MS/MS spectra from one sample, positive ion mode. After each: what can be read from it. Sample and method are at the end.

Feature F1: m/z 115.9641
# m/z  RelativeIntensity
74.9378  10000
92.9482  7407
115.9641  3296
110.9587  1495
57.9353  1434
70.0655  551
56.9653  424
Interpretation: Likely inorganic or metal-containing ion. (p = 0.80). Elutes at 14 s.

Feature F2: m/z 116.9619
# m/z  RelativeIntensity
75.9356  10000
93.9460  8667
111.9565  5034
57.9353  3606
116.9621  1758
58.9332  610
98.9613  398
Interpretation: Likely inorganic or metal-containing ion. (p = 0.80). Elutes at 15 s.

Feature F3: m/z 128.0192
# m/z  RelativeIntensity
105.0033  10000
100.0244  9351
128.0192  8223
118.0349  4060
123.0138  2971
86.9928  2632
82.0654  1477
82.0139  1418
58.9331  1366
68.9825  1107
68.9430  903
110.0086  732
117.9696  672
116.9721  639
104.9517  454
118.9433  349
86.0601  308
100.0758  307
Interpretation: Likely magnesium adduct ion: MgC3H6NO3+. (p = 0.73). Elutes at 16 s.

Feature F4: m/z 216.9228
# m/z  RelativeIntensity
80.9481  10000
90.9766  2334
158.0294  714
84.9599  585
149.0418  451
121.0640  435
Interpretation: Likely inorganic or metal-containing ion. (p = 0.80). Elutes at 18 s.

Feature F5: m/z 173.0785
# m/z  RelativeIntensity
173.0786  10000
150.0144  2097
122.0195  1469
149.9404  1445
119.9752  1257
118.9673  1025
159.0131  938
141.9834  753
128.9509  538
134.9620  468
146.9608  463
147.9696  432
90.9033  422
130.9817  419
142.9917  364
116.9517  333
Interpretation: Likely inorganic or metal-containing ion. This scan alone may not settle the call. (p = 0.78). Elutes at 18 s.

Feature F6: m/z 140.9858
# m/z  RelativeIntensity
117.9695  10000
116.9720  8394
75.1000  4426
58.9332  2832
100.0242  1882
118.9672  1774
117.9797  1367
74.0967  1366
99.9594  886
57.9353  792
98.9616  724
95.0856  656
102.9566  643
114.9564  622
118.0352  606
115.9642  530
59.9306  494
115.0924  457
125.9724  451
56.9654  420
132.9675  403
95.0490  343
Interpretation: Likely inorganic or metal-containing ion. (p = 0.80). Elutes at 19 s.

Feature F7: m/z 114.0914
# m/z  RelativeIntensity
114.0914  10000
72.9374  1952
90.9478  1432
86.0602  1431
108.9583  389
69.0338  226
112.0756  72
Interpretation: Tentative composition C6H12NO+. Elutes at 56 s.

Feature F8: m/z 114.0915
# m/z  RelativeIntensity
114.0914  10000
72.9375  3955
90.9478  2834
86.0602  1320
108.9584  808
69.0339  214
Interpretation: Tentative composition C6H12NO+. Elutes at 78 s.

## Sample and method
Instrument: Q Exactive
Method: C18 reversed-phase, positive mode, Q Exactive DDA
Run type: blank
Dataset: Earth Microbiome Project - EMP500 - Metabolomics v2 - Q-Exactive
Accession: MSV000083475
